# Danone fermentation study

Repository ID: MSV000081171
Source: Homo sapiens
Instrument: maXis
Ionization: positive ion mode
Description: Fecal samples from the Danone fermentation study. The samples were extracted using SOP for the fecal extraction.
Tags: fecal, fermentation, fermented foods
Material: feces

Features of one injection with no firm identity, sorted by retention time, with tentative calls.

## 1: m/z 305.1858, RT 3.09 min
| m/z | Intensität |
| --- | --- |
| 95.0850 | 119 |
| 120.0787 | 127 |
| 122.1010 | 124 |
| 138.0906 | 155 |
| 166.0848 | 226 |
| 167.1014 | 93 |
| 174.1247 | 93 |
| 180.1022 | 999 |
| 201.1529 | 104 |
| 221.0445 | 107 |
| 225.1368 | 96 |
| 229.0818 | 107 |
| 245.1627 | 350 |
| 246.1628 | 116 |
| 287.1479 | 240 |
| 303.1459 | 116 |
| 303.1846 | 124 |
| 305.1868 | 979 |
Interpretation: Best ion formula, uncertain: C17H25N2O3+.

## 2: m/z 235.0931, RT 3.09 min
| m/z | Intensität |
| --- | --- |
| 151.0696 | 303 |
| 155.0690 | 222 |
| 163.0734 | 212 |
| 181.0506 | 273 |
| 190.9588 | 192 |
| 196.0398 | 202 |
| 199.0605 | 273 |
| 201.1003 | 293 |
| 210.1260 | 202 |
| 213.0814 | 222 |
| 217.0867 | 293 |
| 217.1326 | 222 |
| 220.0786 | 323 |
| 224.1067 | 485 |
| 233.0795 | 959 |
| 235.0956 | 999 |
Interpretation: Best ion formula, uncertain: C11H16NaO4+. Another ion of the same compound would help confirm this.

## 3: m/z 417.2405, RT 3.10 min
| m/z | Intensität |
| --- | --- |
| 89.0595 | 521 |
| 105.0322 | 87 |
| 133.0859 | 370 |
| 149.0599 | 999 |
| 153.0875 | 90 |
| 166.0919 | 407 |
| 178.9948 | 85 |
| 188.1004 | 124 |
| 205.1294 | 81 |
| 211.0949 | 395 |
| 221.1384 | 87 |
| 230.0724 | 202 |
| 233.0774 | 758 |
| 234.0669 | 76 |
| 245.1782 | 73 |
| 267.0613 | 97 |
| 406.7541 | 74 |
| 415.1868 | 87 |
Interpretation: Low-mass fragments fit 133.0859 C6H13O3+, 89.0595 C4H9O2+. No formula scored well. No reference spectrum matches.

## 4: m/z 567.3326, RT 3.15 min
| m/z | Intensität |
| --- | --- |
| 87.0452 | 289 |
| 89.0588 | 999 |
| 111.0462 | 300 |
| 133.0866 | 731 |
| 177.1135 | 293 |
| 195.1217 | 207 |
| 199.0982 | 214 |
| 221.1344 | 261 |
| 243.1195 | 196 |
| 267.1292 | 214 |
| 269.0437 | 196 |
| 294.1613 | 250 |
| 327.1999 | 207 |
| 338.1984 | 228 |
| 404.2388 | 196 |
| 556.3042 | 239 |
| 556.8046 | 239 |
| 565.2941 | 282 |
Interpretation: Low-mass fragments fit 133.0866 C6H13O3+, 89.0588 C4H9O2+. No formula scored well. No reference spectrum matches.

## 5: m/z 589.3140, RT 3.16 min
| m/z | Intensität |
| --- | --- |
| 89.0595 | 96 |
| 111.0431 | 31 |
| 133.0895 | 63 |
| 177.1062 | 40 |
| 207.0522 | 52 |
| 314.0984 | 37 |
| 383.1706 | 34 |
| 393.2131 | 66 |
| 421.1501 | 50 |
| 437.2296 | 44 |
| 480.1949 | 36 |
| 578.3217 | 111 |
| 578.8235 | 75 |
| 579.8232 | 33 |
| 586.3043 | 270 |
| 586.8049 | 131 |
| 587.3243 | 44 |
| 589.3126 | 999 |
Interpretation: Low-mass fragments fit 89.0595 C4H9O2+. No formula scored well. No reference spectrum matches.

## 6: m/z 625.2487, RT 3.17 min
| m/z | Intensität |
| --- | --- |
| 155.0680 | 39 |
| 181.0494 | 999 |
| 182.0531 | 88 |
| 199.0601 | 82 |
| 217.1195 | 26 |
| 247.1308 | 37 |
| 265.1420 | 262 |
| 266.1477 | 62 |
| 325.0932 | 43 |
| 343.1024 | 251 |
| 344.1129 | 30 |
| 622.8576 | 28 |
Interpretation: Tentatively COc1cc(C(=O)OCC2OC(OC3CC4(C)COC(C)(C3)C4(O)C=CC(C)=CC(=O)O)C(O)C(O)C2O)cc(OC)c1O or a related isomer (C30H40O14, [M+H]+).
Ranked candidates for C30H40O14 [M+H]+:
- COc1cc(C(=O)OCC2OC(OC3CC4(C)COC(C)(C3)C4(O)C=CC(C)=CC(=O)O)C(O)C(O)C2O)cc(OC)c1O (62%)
- something else (38%)
Assigned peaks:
- 181.0494 C9H9O4+
- 199.0601 C9H11O5+
- 265.1420 C15H21O4+
- 325.0932 C15H17O8+
- 343.1024 C15H19O9+

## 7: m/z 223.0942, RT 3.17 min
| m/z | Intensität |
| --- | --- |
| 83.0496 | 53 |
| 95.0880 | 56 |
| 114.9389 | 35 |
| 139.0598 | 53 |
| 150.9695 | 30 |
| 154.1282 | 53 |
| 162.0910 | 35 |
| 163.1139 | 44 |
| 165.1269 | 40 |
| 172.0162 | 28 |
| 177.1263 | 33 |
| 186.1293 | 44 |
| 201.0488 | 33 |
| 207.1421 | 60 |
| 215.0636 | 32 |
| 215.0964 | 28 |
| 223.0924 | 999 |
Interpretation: Best ion formula, uncertain: C10H16NaO4+. This scan alone may not settle the call.

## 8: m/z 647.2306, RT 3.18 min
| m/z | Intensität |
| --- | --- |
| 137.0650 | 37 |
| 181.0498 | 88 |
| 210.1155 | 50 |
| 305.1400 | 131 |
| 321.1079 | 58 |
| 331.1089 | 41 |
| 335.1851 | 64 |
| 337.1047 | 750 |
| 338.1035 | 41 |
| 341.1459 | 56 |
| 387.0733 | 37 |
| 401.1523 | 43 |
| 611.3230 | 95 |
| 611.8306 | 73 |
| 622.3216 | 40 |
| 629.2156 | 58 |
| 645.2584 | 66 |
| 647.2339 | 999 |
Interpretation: Best ion formula, uncertain: C30H40NaO14+. This scan alone may not settle the call.
Assigned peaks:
- 181.0498 C9H9O4+
- 321.1079 C18H18NaO4+
- 335.1851 C19H27O5+
- 387.0733 C10H20NaO14+
- 647.2339 C30H40NaO14+ (precursor)

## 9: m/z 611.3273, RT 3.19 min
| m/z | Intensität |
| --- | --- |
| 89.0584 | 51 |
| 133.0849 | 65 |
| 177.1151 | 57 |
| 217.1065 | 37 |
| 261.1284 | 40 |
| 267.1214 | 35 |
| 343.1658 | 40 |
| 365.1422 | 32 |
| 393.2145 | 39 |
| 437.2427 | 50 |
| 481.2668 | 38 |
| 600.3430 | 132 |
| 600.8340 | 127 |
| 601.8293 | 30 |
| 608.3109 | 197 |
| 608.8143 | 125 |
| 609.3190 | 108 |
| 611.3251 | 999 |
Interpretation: Best ion formula, uncertain: C26H52NaO14+. Another ion of the same compound would help confirm this.

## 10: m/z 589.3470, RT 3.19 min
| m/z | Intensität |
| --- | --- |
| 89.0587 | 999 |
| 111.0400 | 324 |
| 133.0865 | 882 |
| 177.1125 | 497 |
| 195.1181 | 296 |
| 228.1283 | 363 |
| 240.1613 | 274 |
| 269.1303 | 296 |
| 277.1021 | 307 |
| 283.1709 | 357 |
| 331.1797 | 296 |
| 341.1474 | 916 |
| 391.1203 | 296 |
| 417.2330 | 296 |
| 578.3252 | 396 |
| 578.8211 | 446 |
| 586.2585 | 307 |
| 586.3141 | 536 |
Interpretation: Low-mass fragments fit 133.0865 C6H13O3+, 89.0587 C4H9O2+. No formula scored well. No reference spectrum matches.

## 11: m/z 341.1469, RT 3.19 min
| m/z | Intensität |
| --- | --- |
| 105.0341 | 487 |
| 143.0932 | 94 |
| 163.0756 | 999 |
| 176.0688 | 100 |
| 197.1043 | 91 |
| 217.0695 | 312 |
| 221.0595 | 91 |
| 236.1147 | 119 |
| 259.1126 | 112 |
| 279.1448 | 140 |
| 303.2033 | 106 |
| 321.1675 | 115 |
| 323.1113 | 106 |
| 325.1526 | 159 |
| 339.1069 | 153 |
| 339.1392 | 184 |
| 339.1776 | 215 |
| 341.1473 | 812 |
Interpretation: Ion C17H22N2NaO4+, likely [M+Na]+ of C17H22N2O4; structure open. Another ion of the same compound would help confirm this.
Assigned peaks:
- 105.0341 C7H5O+
- 163.0756 C10H11O2+
- 176.0688 C8H11NNaO2+
- 197.1043 C11H14N2Na+
- 217.0695 C10H12NNaO3+•
- 221.0595 C15H9O2+
- 236.1147 C12H16N2O3+•
- 279.1448 C16H20N2NaO+
- 341.1473 C17H22N2NaO4+ (precursor)

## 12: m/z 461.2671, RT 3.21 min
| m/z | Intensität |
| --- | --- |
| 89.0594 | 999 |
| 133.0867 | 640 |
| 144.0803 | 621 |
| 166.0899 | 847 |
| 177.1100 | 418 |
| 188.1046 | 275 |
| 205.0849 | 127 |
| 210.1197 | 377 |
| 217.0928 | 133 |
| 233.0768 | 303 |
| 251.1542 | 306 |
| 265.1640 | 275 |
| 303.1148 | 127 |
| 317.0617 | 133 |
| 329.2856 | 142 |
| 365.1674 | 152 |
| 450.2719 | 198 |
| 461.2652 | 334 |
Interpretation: Best ion formula, uncertain: C25H37N2O6+. This scan alone may not settle the call.
Assigned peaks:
- 144.0803 C10H10N+
- 205.0849 C12H13O3+
- 233.0768 C8H13N2O6+
- 251.1542 C17H19N2+
- 265.1640 C12H25O6+
- 461.2652 C25H37N2O6+ (precursor)

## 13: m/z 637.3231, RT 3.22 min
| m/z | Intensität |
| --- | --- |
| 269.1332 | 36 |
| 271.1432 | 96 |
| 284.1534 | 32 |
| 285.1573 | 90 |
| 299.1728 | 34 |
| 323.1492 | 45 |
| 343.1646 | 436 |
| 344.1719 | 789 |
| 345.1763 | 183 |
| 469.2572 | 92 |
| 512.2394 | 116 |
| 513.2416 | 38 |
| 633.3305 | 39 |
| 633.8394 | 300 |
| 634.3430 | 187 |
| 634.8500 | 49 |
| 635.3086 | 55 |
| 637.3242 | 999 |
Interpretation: Ion C34H45N4O8+, likely [2M+H]+ of C17H22N2O4; structure open. Another ion of the same compound would help confirm this.
Assigned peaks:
- 271.1432 C16H19N2O2+
- 285.1573 C14H23NO5+•
- 343.1646 C19H23N2O4+
- 637.3242 C34H45N4O8+ (precursor)

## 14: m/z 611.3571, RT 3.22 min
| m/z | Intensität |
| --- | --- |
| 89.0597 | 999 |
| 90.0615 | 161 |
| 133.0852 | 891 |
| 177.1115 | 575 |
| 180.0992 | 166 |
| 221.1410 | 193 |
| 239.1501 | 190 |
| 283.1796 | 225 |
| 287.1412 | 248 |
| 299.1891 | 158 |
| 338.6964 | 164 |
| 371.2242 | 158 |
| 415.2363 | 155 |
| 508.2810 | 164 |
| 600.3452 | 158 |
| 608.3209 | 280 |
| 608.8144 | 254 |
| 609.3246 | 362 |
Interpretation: Best ion formula, uncertain: C34H52NaO8+. This scan alone may not settle the call.

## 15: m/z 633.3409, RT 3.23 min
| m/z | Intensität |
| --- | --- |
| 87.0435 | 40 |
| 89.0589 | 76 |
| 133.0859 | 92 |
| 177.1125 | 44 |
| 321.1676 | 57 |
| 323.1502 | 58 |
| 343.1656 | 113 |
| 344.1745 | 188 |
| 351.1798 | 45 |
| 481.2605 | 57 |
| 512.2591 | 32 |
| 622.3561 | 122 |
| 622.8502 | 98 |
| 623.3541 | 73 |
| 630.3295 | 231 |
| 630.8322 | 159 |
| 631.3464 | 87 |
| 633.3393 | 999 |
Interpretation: Low-mass fragments fit 133.0859 C6H13O3+, 89.0589 C4H9O2+, 87.0435 C4H7O2+. No formula scored well. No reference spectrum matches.

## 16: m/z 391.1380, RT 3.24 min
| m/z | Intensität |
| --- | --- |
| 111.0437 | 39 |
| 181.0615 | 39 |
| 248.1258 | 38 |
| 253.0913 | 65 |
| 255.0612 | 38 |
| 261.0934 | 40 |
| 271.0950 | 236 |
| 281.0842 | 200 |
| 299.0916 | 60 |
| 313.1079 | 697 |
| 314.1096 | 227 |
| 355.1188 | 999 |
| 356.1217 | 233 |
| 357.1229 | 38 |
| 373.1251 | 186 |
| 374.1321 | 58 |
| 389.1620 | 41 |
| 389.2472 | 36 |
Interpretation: Best ion formula, uncertain: C20H23O8+. This scan alone may not settle the call.
Assigned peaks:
- 253.0913 C9H17O8+
- 271.0950 C16H15O4+
- 299.0916 C17H15O5+
- 313.1079 C18H17O5+
- 355.1188 C20H19O6+

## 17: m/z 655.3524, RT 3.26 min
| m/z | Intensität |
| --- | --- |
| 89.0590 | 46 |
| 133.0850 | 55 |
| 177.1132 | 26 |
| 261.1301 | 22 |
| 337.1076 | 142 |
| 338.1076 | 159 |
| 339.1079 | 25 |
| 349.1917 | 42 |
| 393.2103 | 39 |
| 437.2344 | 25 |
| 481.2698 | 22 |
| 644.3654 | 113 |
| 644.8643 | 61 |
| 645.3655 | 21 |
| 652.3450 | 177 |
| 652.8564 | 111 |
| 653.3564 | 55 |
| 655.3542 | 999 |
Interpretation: Best ion formula, uncertain: C28H56NaO15+. Another ion of the same compound would help confirm this.

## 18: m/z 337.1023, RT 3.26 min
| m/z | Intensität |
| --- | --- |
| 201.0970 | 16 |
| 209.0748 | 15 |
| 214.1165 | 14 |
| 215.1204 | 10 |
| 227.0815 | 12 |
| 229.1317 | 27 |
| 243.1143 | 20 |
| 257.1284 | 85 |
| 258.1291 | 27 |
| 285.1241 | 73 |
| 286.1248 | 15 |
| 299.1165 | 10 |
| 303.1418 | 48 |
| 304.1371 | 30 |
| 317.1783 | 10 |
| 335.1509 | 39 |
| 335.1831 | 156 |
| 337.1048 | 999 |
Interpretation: Best ion formula, uncertain: C18H18NaO5+. This scan alone may not settle the call.

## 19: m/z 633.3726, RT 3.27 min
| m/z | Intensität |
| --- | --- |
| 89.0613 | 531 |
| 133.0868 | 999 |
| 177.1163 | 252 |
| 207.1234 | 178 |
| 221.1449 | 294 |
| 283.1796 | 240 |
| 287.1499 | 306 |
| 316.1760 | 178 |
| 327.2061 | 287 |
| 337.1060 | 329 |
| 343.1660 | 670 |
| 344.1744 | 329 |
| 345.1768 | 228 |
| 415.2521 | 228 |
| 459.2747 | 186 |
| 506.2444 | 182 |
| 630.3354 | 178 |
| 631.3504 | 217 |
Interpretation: Best ion formula, uncertain: C28H57O15+. This scan alone may not settle the call.

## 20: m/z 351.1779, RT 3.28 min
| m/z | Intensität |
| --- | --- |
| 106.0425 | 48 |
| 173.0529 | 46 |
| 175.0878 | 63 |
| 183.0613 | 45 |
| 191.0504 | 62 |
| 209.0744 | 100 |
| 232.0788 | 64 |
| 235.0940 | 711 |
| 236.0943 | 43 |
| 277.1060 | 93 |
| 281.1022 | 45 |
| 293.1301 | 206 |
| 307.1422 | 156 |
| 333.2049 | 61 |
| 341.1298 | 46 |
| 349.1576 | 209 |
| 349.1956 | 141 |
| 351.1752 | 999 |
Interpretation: Best ion formula, uncertain: C17H28NaO6+. This scan alone may not settle the call.

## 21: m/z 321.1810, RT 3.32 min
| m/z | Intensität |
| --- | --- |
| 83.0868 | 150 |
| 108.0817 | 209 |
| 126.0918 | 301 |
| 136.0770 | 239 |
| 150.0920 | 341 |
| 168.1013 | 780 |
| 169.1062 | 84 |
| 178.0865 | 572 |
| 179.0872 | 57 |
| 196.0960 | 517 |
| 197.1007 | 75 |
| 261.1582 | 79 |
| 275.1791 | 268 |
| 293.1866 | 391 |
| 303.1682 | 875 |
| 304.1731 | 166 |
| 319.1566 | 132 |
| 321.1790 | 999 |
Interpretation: Ion C17H25N2O4+, likely [M+H]+ of C17H24N2O4; structure open.
Assigned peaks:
- 126.0918 C7H12NO+
- 150.0920 C9H12NO+
- 168.1013 C9H14NO2+
- 178.0865 C10H12NO2+
- 196.0960 C10H14NO3+
- 261.1582 C15H21N2O2+
- 293.1866 C16H25N2O3+
- 303.1682 C17H23N2O3+
- 321.1790 C17H25N2O4+ (precursor)

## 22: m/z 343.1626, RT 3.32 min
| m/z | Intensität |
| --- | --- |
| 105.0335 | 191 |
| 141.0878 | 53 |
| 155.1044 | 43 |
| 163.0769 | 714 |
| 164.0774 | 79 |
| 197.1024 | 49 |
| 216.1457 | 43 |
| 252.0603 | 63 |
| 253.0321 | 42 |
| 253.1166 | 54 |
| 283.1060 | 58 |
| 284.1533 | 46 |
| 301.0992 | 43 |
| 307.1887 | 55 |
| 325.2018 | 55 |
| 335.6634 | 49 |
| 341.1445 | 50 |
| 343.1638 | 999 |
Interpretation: Best ion formula, uncertain: C17H24N2NaO4+.

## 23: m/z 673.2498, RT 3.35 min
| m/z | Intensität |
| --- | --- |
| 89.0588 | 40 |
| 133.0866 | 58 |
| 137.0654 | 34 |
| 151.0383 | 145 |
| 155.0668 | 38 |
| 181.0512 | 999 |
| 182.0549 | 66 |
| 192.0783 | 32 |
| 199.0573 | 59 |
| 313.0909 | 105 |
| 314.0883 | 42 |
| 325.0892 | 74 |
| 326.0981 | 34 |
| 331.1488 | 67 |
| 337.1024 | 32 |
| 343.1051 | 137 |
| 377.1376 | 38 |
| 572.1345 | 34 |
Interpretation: Best ion formula, uncertain: C32H42NaO14+. This scan alone may not settle the call.

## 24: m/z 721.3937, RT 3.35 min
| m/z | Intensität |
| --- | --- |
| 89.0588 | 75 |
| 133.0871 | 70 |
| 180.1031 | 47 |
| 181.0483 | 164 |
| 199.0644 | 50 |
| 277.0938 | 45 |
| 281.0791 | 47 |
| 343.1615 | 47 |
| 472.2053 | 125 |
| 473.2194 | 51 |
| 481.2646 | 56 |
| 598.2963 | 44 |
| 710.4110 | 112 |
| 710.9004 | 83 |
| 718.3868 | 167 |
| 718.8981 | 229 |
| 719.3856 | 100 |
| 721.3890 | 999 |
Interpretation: Low-mass fragments fit 89.0588 C4H9O2+. No formula scored well. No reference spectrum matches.

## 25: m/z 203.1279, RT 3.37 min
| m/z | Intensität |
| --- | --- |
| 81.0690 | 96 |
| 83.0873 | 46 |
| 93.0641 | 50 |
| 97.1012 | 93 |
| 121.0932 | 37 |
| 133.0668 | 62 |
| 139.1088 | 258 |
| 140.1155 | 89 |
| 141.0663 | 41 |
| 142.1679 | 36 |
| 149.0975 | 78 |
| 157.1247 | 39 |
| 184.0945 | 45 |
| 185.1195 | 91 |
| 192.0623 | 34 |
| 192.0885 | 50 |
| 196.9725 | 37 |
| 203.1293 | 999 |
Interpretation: Low-mass fragments fit 97.1012 C7H13+, 81.0690 C6H9+. No formula scored well. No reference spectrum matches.
